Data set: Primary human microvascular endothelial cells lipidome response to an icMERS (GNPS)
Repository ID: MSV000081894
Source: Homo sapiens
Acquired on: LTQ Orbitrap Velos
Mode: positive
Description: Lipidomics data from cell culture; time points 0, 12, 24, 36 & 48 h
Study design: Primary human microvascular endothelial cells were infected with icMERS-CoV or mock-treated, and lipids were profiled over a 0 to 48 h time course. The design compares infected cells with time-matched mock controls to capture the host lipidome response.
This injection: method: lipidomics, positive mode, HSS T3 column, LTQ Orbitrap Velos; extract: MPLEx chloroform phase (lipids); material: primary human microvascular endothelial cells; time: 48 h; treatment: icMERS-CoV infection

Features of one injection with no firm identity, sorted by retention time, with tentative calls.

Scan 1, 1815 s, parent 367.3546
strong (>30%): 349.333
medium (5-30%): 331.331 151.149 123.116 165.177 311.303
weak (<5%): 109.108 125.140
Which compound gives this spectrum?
Best ion formula, uncertain: C24H47O2+. Much of the strong signal is not assigned to this ion.

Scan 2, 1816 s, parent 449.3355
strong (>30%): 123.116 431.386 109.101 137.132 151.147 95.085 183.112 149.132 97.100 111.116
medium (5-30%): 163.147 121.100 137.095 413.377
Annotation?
Small ions: 163.147 C12H19+, 151.147 C11H19+, 149.132 C11H17+, 137.132 C10H17+, 137.095 C9H13O+, 123.116 C9H15+, 121.100 C9H13+, 111.116 C8H15+, 109.101 C8H13+, 97.100 C7H13+, 95.085 C7H11+. No confident formula. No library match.

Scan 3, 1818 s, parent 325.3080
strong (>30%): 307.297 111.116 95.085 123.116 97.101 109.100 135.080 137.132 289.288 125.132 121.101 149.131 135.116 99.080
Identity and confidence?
Likely formula C21H40O2 ([M+H]+, ion C21H41O2+). Confidence 0.91.
Fragment ions: 95.085: C7H11+ | 97.101: C7H13+ | 99.080: C6H11O+ | 109.100: C8H13+ | 111.116: C8H15+ | 121.101: C9H13+ | 123.116: C9H15+ | 125.132: C9H17+ | 135.116: C10H15+ (C11H26O2 lost) | 137.132: C10H17+ (C11H24O2 lost) | 149.131: C11H17+ (C10H24O2 lost) | 289.288: C21H37+ (2 H2O lost) | 307.297: C21H39O+ (H2O lost)

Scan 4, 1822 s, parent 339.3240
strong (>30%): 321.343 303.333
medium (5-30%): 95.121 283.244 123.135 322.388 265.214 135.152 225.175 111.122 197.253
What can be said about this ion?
Best ion formula, uncertain: C22H43O2+. Much of the strong signal is not assigned to this ion.

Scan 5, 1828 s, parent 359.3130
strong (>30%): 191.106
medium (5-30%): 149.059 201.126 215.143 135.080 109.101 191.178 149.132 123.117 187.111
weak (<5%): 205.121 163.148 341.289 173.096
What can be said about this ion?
Best ion formula, uncertain: C21H43O4+. Another ion of the same compound would help confirm this.

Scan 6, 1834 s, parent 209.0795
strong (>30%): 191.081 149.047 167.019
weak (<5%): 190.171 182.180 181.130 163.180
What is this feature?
Composition C11H13O4+; not identified further. A better scan would help confirm this. Much of the strong signal is not assigned to this ion.

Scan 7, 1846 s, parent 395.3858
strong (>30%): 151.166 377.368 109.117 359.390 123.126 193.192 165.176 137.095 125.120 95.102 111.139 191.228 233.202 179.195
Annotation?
Composition C26H51O2+; not identified further. A better scan would help confirm this. Much of the strong signal is not assigned to this ion.

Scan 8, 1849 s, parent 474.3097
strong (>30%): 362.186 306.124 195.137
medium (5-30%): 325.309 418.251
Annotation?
Formula candidates: C28H45NO3P+ (86% of fragment height). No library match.

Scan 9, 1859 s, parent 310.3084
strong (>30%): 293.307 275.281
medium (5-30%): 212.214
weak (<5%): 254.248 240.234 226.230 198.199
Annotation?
Best ion formula, uncertain: C20H40NO+. Confidence 0.80.

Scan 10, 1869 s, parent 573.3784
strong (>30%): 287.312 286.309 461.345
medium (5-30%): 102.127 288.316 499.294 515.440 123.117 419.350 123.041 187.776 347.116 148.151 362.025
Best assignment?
Small ions: 123.117 C9H15+, 102.127 C6H16N+. No confident formula. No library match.

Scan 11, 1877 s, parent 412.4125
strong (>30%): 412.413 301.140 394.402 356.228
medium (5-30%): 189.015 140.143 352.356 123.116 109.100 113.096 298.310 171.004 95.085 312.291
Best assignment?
Best ion formula, uncertain: C26H54NO2+. A better scan would help confirm this.

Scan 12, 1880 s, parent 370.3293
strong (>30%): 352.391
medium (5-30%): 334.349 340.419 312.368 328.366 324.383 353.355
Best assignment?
Best ion formula, uncertain: C22H44NO3+. A better scan would help confirm this. Much of the strong signal is not assigned to this ion.

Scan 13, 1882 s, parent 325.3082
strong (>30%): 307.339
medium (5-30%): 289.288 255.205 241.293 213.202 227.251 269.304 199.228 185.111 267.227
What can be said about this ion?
Composition C21H41O2+; not identified further. A better scan would help confirm this. Much of the strong signal is not assigned to this ion.

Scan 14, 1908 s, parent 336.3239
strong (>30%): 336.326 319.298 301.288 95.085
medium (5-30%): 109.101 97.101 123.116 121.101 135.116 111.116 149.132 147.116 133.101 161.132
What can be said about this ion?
Tentatively the lipid FA 22:2 amide (C22H41NO, [M+H]+). Confidence 0.79.
Fragment ions: 95.085: C7H11+ | 97.101: C7H13+ | 109.101: C8H13+ | 111.116: C8H15+ | 121.101: C9H13+ | 123.116: C9H15+ | 133.101: C10H13+ | 135.116: C10H15+ | 147.116: C11H15+ (C11H27NO lost) | 149.132: C11H17+ (C11H25NO lost) | 161.132: C12H17+ (C10H25NO lost) | 301.288: C22H37+ (H2O + NH3 lost) | 319.298: C22H39O+ (NH3 lost) | 336.326: C22H42NO+ (precursor)

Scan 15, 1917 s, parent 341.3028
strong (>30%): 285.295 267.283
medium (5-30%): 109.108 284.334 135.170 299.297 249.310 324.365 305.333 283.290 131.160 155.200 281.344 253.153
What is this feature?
Composition C21H41O3+; not identified further. A better scan would help confirm this.

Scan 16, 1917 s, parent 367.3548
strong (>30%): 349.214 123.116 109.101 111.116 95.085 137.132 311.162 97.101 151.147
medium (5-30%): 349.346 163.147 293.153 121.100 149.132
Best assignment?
Likely formula C24H46O2 ([M+H]+, ion C24H47O2+). Confidence 0.74.
Fragment ions: 95.085: C7H11+ | 97.101: C7H13+ | 109.101: C8H13+ | 111.116: C8H15+ | 121.100: C9H13+ | 123.116: C9H15+ | 137.132: C10H17+ | 149.132: C11H17+ | 151.147: C11H19+ | 163.147: C12H19+ | 349.346: C24H45O+ (H2O lost)

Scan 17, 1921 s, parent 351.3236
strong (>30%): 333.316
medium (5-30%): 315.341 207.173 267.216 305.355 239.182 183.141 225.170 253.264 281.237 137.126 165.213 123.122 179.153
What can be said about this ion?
Composition C23H43O2+; not identified further. A better scan would help confirm this.

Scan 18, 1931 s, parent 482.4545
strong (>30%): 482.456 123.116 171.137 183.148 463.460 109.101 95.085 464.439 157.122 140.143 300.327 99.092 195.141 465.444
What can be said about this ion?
Best ion formula, uncertain: C30H60NO3+. Another ion of the same compound would help confirm this.

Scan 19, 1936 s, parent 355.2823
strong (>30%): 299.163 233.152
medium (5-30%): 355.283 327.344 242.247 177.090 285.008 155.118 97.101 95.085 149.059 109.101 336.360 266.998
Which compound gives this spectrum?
Small ions: 155.118 C8H15N2O+, 109.101 C8H13+, 97.101 C7H13+, 95.085 C7H11+. No confident formula. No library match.

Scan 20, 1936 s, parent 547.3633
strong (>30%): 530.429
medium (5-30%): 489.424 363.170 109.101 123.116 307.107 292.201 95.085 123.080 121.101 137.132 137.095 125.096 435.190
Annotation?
Small ions: 137.132 C10H17+, 137.095 C9H13O+, 125.096 C8H13O+, 123.116 C9H15+, 121.101 C9H13+, 109.101 C8H13+, 95.085 C7H11+. No confident formula. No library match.

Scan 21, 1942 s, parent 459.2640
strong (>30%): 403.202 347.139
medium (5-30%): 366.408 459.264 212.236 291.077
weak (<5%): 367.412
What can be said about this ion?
Best ion formula, uncertain: C27H40O4P+. Confidence 0.54.
Fragment ions: 291.077: C15H16O4P+ (C12H24 lost) | 347.139: C19H24O4P+ (C8H16 lost) | 403.202: C23H32O4P+ (C4H8 lost) | 459.264: C27H40O4P+ (precursor)

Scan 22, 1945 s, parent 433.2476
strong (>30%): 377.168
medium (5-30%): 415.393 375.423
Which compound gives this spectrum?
Best ion formula, uncertain: C25H38O4P+. A better scan would help confirm this. Much of the strong signal is not assigned to this ion.

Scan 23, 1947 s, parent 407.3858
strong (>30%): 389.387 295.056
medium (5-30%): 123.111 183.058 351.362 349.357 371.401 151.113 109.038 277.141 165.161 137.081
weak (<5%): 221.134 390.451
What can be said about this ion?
Composition C27H51O2+; not identified further. A better scan would help confirm this. Much of the strong signal is not assigned to this ion.

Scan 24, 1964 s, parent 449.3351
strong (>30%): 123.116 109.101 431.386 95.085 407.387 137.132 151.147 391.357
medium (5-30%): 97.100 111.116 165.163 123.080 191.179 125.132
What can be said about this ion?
Small ions: 165.163 C12H21+, 151.147 C11H19+, 137.132 C10H17+, 125.132 C9H17+, 123.116 C9H15+, 123.080 C8H11O+, 111.116 C8H15+, 109.101 C8H13+, 97.100 C7H13+, 95.085 C7H11+. No confident formula. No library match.

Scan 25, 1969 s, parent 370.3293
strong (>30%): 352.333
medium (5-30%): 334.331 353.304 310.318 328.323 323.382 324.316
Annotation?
Best ion formula, uncertain: C22H44NO3+. Much of the strong signal is not assigned to this ion.

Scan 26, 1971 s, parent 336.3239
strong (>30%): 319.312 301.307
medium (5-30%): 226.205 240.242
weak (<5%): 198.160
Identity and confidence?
Composition C22H42NO+; not identified further. A better scan would help confirm this. Much of the strong signal is not assigned to this ion.

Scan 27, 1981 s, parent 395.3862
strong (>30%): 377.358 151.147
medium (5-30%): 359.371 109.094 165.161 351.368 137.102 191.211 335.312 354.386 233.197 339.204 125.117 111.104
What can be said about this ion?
Composition C26H51O2+; not identified further. A better scan would help confirm this. Much of the strong signal is not assigned to this ion.

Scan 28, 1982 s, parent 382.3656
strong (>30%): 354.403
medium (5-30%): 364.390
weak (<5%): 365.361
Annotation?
Composition C24H48NO2+; not identified further. A better scan would help confirm this. Much of the strong signal is not assigned to this ion.

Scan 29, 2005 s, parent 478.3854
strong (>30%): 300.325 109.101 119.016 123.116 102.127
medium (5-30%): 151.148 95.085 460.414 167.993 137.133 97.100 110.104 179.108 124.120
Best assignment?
Best ion formula, uncertain: C29H52NO4+. A better scan would help confirm this. Confidence 0.82.
Fragment ions: 95.085: C7H11+ | 97.100: C7H13+ | 102.127: C6H16N+ | 109.101: C8H13+ | 123.116: C9H15+ | 137.133: C10H17+ | 151.148: C11H19+ | 300.325: C19H42NO+ (C10H10O3 lost)
